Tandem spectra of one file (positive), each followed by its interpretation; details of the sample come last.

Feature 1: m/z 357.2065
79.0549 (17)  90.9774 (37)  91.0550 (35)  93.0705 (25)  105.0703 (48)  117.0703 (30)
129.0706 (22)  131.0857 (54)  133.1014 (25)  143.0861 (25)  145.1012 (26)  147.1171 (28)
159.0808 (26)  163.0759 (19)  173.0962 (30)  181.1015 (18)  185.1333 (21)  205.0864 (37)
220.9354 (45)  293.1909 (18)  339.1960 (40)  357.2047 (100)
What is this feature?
Precursor loses H2O to 339.1960, CH2O2 + H2O to 293.1909. Fragments with one fitting formula: 147.1171 C11H15+, 145.1012 C11H13+, 143.0861 C11H11+, 133.1014 C10H13+, 131.0857 C10H11+, 129.0706 C10H9+, 117.0703 C9H9+, 105.0703 C8H9+, 93.0705 C7H9+, 91.0550 C7H7+, 79.0549 C6H7+. Commonly read as 91.0550 (benzyl or tropylium), though other structures fit. Formula: undetermined. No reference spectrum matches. Eluted at 5.0 min.

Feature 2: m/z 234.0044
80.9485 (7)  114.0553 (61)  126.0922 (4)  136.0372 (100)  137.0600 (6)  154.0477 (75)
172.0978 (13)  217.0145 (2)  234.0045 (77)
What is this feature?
Likely formula C5H9NO6S ([M+Na]+, ion C5H9NNaO6S+). Eluted at 0.6 min.
Assigned peaks: 234.0045: C5H9NNaO6S+ precursor; 154.0477: C5H9NNaO3+; 136.0372: C5H7NNaO2+; 114.0553: C5H8NO2+

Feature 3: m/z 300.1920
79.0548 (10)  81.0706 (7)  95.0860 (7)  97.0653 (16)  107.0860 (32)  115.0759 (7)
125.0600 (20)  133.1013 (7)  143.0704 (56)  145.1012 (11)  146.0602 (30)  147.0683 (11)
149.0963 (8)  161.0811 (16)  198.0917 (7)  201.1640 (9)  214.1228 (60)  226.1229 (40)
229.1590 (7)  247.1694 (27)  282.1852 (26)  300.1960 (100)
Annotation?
Fragments with one fitting formula: 149.0963 C10H13O+, 145.1012 C11H13+, 143.0704 C7H11O3+, 133.1013 C10H13+, 125.0600 C7H9O2+, 115.0759 C6H11O2+, 107.0860 C8H11+, 97.0653 C6H9O+, 95.0860 C7H11+, 81.0706 C6H9+, 79.0548 C6H7+. Formula: undetermined. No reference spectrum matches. Eluted at 4.5 min.

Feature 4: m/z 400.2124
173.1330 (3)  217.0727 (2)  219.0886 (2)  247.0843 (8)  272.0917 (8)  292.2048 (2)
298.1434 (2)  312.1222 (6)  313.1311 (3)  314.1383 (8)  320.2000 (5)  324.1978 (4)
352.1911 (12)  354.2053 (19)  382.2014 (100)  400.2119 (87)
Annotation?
Best ion formula, uncertain: C23H30NO5+. Eluted at 4.7 min.
Possible structures for C23H29NO5 [M+H]+ (probability): Chartarlactam A, CC1CCC2C(C)(C)C(O)CCC2(C)C12Cc1c(O)cc3c(c1O2)C(=O)NC3=O (0.10); other (0.90)
Assigned peaks: 400.2119: C23H30NO5+ precursor; 382.2014: C23H28NO4+; 352.1911: C22H26NO3+; 324.1978: C21H26NO2+

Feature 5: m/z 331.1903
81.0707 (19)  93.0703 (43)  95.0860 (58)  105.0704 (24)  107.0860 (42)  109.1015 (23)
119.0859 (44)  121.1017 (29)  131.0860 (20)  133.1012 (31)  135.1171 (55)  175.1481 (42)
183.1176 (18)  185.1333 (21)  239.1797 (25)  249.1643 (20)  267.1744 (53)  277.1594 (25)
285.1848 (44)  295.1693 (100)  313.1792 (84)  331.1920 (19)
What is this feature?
Ion formula C20H27O4+; adduct and structure open. Eluted at 4.0 min.
Assigned peaks: 331.1920: C20H27O4+ precursor; 277.1594: C20H21O+; 267.1744: C19H23O+; 249.1643: C19H21+; 239.1797: C18H23+; 185.1333: C14H17+; 183.1176: C14H15+; 175.1481: C13H19+; 135.1171: C10H15+; 133.1012: C10H13+; 131.0860: C10H11+; 121.1017: C9H13+; 119.0859: C9H11+; 109.1015: C8H13+; 107.0860: C8H11+; 105.0704: C8H9+; 95.0860: C7H11+; 93.0703: C7H9+; 81.0707: C6H9+

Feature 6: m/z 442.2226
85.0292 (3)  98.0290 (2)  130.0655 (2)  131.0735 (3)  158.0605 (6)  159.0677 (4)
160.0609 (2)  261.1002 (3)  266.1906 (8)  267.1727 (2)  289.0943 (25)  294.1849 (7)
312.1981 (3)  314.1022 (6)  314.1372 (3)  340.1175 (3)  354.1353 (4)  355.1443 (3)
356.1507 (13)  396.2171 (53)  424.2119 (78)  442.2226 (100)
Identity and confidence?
Best ion formula, uncertain: C25H32NO6+. Eluted at 4.8 min.
Assigned peaks: 442.2226: C25H32NO6+ precursor; 424.2119: C25H30NO5+; 396.2171: C24H30NO4+; 356.1507: C20H22NO5+; 354.1353: C20H20NO5+; 312.1981: C20H26NO2+; 266.1906: C19H24N+; 158.0605: C10H8NO+

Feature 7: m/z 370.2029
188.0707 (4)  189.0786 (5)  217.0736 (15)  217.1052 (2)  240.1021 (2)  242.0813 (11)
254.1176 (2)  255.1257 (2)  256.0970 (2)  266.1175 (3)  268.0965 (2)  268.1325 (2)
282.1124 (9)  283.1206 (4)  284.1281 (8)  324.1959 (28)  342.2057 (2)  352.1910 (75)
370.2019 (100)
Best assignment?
Best ion formula, uncertain: C22H28NO4+. Eluted at 4.9 min.
Assigned peaks: 370.2019: C22H28NO4+ precursor; 352.1910: C22H26NO3+; 324.1959: C21H26NO2+; 242.0813: C14H12NO3+; 217.0736: C12H11NO3+•; 188.0707: C11H10NO2+

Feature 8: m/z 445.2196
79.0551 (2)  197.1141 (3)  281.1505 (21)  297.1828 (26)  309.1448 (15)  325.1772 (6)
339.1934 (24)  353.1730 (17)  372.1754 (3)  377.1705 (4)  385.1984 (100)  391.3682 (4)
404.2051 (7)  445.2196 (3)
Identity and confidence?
Best ion formula, uncertain: C23H34NaO7+. Eluted at 5.4 min.

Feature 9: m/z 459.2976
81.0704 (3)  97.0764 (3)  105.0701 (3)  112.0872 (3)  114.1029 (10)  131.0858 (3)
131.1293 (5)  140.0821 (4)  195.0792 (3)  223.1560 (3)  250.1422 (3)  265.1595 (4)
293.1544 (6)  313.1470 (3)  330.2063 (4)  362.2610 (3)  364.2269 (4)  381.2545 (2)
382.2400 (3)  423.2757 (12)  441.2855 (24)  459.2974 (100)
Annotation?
Best ion formula, uncertain: C25H39N4O4+. Eluted at 3.9 min.
Assigned peaks: 459.2974: C25H39N4O4+ precursor; 423.2757: C25H35N4O2+; 382.2400: C24H32NO3+; 381.2545: C24H33N2O2+; 364.2269: C22H28N4O+•; 362.2610: C24H32N3+; 330.2063: C18H26N4O2+•; 265.1595: C19H21O+; 223.1560: C11H19N4O+; 195.0792: C12H9N3+•; 140.0821: C6H10N3O+; 131.1293: C5H15N4+; 131.0858: C10H11+; 114.1029: C5H12N3+; 112.0872: C5H10N3+; 105.0701: C8H9+; 97.0764: C5H9N2+; 81.0704: C6H9+

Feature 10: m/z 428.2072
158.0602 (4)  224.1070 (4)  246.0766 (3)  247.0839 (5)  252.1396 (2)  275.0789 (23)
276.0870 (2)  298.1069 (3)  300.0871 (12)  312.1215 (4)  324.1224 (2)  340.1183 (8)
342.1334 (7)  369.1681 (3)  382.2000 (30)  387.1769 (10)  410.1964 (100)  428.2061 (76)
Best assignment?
Best ion formula, uncertain: C24H30NO6+. Another ion of the same compound would help confirm this. Eluted at 4.8 min.
Assigned peaks: 428.2061: C24H30NO6+ precursor; 410.1964: C24H28NO5+; 340.1183: C19H18NO5+; 300.0871: C16H14NO5+; 275.0789: C14H13NO5+•; 158.0602: C10H8NO+

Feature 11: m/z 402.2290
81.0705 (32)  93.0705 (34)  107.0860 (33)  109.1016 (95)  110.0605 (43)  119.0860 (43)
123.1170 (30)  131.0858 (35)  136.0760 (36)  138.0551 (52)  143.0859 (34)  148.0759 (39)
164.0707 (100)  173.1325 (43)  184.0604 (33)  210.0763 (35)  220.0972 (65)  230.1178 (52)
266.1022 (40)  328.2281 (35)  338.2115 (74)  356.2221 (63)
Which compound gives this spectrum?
Tentative formulas, best first: C23H32NO5+ 0.67. Under C23H32NO5+: assigned ions: 356.2221 C22H30NO3+, 338.2115 C22H28NO2+, 328.2281 C21H30NO2+, 230.1178 C14H16NO2+, 220.0972 C12H14NO3+, 210.0763 C10H12NO4+, 184.0604 C8H10NO4+, 173.1325 C13H17+, 164.0707 C9H10NO2+, 148.0759 C9H10NO+, 143.0859 C11H11+, 138.0551 C7H8NO2+, 136.0760 C8H10NO+, 131.0858 C10H11+, 123.1170 C9H15+, 119.0860 C9H11+, 110.0605 C6H8NO+, 109.1016 C8H13+, 107.0860 C8H11+, 93.0705 C7H9+, 81.0705 C6H9+. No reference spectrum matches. Eluted at 4.9 min.

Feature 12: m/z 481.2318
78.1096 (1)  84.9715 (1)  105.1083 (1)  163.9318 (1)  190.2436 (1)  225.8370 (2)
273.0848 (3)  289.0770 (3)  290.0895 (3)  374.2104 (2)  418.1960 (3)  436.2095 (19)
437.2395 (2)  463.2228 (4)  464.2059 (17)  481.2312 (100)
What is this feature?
Precursor loses NH3 to 464.2059, H2O to 463.2228. Formula: undetermined. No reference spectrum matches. Eluted at 4.5 min.

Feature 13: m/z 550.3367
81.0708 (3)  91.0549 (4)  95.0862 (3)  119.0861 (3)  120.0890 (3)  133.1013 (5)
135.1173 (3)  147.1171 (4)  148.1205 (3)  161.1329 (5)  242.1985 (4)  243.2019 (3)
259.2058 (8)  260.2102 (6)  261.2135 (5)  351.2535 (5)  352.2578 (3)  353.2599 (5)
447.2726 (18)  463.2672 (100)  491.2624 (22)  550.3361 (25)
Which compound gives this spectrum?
Best ion formula, uncertain: C30H48NO8+. This scan alone may not settle the call. Eluted at 4.7 min.

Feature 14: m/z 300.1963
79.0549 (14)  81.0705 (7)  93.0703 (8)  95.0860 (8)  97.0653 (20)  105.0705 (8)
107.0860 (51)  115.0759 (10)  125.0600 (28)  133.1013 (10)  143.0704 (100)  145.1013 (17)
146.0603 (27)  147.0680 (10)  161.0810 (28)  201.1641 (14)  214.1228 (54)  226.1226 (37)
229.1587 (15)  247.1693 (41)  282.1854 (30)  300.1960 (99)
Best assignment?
Best ion formula, uncertain: C19H26NO2+. Eluted at 4.5 min.
Possible structures for C19H25NO2 [M+H]+ (probability): CC12CCC3C(C=CC4=C(N)C(=O)CCC43C)C1CCC2=O (0.17); CC12C=CC(=O)NC1CCC1C3CCCC3(C=C=O)CCC12 (0.06); CC12CCC3C(C=CC4C(=N)C(=O)CCC43C)C1CCC2=O (0.05); other (0.72)
Assigned peaks: 300.1960: C19H26NO2+ precursor; 282.1854: C19H24NO+; 247.1693: C16H23O2+; 229.1587: C16H21O+; 226.1226: C15H16NO+; 214.1228: C14H16NO+; 201.1641: C15H21+; 147.0680: C9H9NO+•; 146.0603: C9H8NO+; 145.1013: C11H13+; 133.1013: C10H13+; 125.0600: C7H9O2+; 115.0759: C6H11O2+; 107.0860: C8H11+; 105.0705: C8H9+; 97.0653: C6H9O+; 95.0860: C7H11+; 93.0703: C7H9+; 81.0705: C6H9+; 79.0549: C6H7+

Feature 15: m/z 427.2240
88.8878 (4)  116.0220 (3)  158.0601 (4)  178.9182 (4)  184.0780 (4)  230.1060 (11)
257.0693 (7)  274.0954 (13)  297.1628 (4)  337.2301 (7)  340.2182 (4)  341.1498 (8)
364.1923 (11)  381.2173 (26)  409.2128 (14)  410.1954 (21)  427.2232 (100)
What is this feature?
Best ion formula, uncertain: C24H31N2O5+. Eluted at 4.7 min.
Assigned peaks: 427.2232: C24H31N2O5+ precursor; 409.2128: C24H29N2O4+; 381.2173: C23H29N2O3+; 364.1923: C23H26NO3+; 341.1498: C19H21N2O4+; 274.0954: C14H14N2O4+•; 257.0693: C14H11NO4+•; 230.1060: C13H14N2O2+•; 158.0601: C10H8NO+

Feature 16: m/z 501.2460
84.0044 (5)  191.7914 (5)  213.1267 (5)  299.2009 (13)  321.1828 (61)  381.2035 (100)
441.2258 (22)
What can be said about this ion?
Likely formula C26H38O8 ([M+Na]+, ion C26H38NaO8+). Eluted at 6.0 min.

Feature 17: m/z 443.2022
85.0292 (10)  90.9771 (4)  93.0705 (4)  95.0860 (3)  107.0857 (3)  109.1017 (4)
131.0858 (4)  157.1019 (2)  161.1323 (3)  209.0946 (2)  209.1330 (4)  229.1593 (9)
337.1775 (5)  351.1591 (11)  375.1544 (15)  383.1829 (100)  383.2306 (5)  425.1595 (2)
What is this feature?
Precursor loses C2H4O2 to 383.1829. Fragments with one fitting formula: 85.0292 C4H5O2+. Formula: undetermined. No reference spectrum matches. Eluted at 5.8 min.

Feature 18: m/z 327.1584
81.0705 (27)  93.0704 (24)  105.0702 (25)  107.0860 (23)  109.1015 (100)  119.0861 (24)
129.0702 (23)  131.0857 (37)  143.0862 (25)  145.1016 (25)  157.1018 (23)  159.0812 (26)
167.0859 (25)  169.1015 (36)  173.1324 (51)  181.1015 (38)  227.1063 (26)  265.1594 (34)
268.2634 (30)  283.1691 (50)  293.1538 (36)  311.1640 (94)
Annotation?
Best ion formula, uncertain: C18H24NaO4+. Another ion of the same compound would help confirm this. Eluted at 4.9 min.
Assigned peaks: 181.1015: C14H13+; 173.1324: C13H17+; 169.1015: C13H13+; 167.0859: C13H11+; 159.0812: C11H11O+; 157.1018: C12H13+; 145.1016: C11H13+; 143.0862: C11H11+; 131.0857: C10H11+; 129.0702: C10H9+; 119.0861: C9H11+; 109.1015: C8H13+; 107.0860: C8H11+; 105.0702: C8H9+; 93.0704: C7H9+; 81.0705: C6H9+

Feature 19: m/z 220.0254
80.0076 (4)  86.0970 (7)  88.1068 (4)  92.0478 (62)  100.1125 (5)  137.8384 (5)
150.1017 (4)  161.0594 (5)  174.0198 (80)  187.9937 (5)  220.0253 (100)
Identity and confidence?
Best ion formula, uncertain: C5H11NNaO5S+. Eluted at 0.7 min.
Possible structures for C5H11NO5S [M+Na]+ (probability): Tauropine, CC(NCCS(=O)(=O)O)C(=O)O (0.43); other (0.57)
Assigned peaks: 220.0253: C5H11NNaO5S+ precursor; 174.0198: C4H9NNaO3S+; 92.0478: C4H7NNa+

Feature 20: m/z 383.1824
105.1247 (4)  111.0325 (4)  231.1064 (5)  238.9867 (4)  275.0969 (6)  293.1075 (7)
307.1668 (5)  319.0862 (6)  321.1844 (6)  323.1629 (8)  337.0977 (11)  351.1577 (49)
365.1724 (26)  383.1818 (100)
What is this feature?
Precursor loses H2O to 365.1724, CH4O to 351.1577, C2H4O2 to 323.1629. Formula: undetermined. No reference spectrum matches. Eluted at 5.7 min.

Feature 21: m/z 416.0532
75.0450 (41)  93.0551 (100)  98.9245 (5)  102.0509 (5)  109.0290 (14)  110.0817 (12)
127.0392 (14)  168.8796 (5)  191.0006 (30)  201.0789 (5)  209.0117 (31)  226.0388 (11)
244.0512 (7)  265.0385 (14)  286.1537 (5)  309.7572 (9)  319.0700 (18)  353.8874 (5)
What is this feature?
Fragments with one fitting formula: 127.0392 C6H7O3+, 109.0290 C6H5O2+, 93.0551 C3H9O3+. Formula: undetermined. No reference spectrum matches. Eluted at 1.6 min.

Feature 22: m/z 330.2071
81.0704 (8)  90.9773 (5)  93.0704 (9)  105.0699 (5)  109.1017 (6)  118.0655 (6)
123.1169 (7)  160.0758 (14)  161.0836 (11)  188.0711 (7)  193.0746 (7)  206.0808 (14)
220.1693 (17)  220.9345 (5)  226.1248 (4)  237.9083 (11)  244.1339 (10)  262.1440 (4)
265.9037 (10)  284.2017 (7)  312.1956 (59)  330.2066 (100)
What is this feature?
Likely formula C20H27NO3 ([M+H]+, ion C20H28NO3+). Eluted at 3.9 min.

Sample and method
Sample origin: Stachytarpheta cayennensis
Mass spectrometer: Q Exactive
Method: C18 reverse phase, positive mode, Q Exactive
Extract: methanol-water (4:1)
Material: plant
Latitude and longitude as deposited: 21.64 N, 158.07 W
Data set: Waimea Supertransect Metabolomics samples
